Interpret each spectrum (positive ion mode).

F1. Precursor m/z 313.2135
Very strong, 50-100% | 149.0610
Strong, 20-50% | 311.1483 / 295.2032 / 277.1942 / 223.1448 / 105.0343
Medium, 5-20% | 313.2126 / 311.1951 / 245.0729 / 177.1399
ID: Losses from the precursor: H2O to 295.2032, 2 H2O to 277.1942. Best ion formula, uncertain: C16H29N2O4+. Estimated probability 0.66. It comes off at 2.8 min.
Structure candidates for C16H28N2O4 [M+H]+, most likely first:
3-[3,5,6-tris(3-hydroxypropyl)pyrazin-2-yl]propan-1-ol, OCCCc1nc(CCCO)c(CCCO)nc1CCCO 0.23
2-[5-(3,4-dihydroxyhexan-2-yl)pyrazin-2-yl]hexane-3,4-diol, CCC(O)C(O)C(C)c1cnc(C(C)C(O)C(O)CC)cn1 0.16
3-[3,5,6-tris(3-hydroxypropyl)pyridazin-4-yl]propan-1-ol, OCCCc1nnc(CCCO)c(CCCO)c1CCCO 0.05
1-[3,5,6-tris(1-hydroxypropyl)pyridazin-4-yl]propan-1-ol, CCC(O)c1nnc(C(O)CC)c(C(O)CC)c1C(O)CC 0.05
none of these 0.51

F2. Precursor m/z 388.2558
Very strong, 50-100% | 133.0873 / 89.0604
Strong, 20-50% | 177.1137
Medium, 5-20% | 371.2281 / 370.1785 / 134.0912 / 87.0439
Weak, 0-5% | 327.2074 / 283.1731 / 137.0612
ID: Losses from the precursor: NH3 to 371.2281. [M+NH4]+ of C16H34O9, probably Octaethylene glycol, OCCOCCOCCOCCOCCOCCOCCOCCO. Likely class: Organooxygen compounds. Estimated probability 0.87. It comes off at 2.8 min.
Structure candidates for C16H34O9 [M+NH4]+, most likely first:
Octaethylene glycol, OCCOCCOCCOCCOCCOCCOCCOCCO 0.87
none of these 0.13

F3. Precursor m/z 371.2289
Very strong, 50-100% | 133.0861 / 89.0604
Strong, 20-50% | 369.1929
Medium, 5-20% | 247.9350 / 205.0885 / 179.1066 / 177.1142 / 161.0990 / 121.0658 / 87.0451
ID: [M+H]+ of C16H34O9; best candidate, uncertain: Octaethylene glycol, OCCOCCOCCOCCOCCOCCOCCOCCO. Estimated probability 0.66. It comes off at 2.8 min.
Structure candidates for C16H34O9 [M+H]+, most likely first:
Octaethylene glycol, OCCOCCOCCOCCOCCOCCOCCOCCO 0.66
none of these 0.34

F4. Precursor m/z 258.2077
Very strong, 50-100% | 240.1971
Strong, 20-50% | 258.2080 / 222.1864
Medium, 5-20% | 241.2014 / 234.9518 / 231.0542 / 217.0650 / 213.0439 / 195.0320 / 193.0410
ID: Losses from the precursor: H2O to 240.1971, 2 H2O to 222.1864. Likely formula C14H27NO3 ([M+H]+, ion C14H28NO3+). This scan alone may not settle the call. Estimated probability 0.71. It comes off at 2.9 min.

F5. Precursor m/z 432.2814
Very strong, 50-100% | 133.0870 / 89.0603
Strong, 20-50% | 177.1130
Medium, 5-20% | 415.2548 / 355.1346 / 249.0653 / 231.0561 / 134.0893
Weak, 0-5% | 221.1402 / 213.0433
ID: Losses from the precursor: NH3 to 415.2548. [M+NH4]+ of C18H38O10, probably Nonaethylene glycol, OCCOCCOCCOCCOCCOCCOCCOCCOCCO. Estimated probability 0.85. It comes off at 3.0 min.
Structure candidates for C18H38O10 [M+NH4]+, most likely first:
Nonaethylene glycol, OCCOCCOCCOCCOCCOCCOCCOCCOCCO 0.85
none of these 0.15

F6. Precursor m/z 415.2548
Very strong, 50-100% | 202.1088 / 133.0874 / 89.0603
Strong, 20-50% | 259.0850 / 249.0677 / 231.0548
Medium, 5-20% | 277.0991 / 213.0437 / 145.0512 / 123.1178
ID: [M+H]+ of C18H38O10, probably Nonaethylene glycol, OCCOCCOCCOCCOCCOCCOCCOCCOCCO. Some main peaks are unassigned, so the spectrum may be mixed. It comes off at 3.0 min.

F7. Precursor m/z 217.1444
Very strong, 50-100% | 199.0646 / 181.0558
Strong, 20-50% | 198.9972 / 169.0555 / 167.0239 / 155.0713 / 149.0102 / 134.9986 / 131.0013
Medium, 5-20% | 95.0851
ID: Best ion formula, uncertain: C11H21O4+. It comes off at 3.1 min.

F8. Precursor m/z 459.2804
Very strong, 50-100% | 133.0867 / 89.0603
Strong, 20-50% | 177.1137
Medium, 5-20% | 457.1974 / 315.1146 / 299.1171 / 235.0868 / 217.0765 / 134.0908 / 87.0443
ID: [M+H]+ of C20H42O11, probably decaethylene glycol, OCCOCCOCCOCCOCCOCCOCCOCCOCCOCCO. Estimated probability 0.82. It comes off at 3.1 min.
Structure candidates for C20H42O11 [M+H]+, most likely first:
decaethylene glycol, OCCOCCOCCOCCOCCOCCOCCOCCOCCOCCO 0.82
none of these 0.18

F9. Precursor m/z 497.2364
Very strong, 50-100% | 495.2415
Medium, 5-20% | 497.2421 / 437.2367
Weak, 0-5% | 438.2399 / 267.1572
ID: Best ion formula, uncertain: C20H42KO11+. Another ion of the same compound would help confirm this. Some main peaks are unassigned, so the spectrum may be mixed. It comes off at 3.1 min.

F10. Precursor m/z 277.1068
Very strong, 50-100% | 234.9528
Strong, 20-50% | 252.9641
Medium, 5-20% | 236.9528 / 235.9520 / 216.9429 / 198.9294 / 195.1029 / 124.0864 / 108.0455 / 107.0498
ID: Best ion formula, uncertain: C15H17O5+. This scan alone may not settle the call. Some main peaks are unassigned, so the spectrum may be mixed. It comes off at 3.1 min.

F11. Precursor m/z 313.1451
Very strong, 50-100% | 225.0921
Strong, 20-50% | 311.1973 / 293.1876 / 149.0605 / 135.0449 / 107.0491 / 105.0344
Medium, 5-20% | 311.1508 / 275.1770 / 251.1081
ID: Best ion formula, uncertain: C19H21O4+. Estimated probability 0.55. It comes off at 3.1 min.

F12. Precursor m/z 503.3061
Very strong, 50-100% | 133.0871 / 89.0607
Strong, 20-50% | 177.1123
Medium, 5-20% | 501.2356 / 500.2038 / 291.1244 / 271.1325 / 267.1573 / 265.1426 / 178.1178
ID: [M+H]+ of C22H46O12, probably undecaethylene glycol, OCCOCCOCCOCCOCCOCCOCCOCCOCCOCCOCCO. Estimated probability 0.90. It comes off at 3.2 min.
Structure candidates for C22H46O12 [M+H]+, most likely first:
undecaethylene glycol, OCCOCCOCCOCCOCCOCCOCCOCCOCCOCCOCCO 0.90
none of these 0.10

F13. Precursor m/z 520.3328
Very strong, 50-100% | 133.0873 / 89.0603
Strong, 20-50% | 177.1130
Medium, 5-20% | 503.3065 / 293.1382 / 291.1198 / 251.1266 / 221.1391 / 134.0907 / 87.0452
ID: Losses from the precursor: NH3 to 503.3065. [M+NH4]+ of C22H46O12, probably undecaethylene glycol, OCCOCCOCCOCCOCCOCCOCCOCCOCCOCCOCCO. Likely class: Organooxygen compounds. Estimated probability 0.82. It comes off at 3.2 min.
Structure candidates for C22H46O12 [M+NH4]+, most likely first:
undecaethylene glycol, OCCOCCOCCOCCOCCOCCOCCOCCOCCOCCOCCO 0.82
none of these 0.18

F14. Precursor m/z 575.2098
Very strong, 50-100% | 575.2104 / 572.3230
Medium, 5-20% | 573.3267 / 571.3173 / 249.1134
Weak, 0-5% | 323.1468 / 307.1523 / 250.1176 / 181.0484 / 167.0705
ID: Best ion formula, uncertain: C27H36NaO12+. This scan alone may not settle the call. It comes off at 3.3 min.

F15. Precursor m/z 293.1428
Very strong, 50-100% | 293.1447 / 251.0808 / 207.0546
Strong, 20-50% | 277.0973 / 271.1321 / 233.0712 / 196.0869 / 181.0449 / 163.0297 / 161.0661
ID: Probably not a sample metabolite as such: calcium adduct ion, CaC15H25O3+. Estimated probability 0.55. It comes off at 3.3 min.

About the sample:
Organism: Homo sapiens
Mass spectrometer: impact
Study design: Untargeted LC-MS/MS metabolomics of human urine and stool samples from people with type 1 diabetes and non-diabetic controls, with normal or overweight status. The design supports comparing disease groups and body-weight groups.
Material: Stool
Method: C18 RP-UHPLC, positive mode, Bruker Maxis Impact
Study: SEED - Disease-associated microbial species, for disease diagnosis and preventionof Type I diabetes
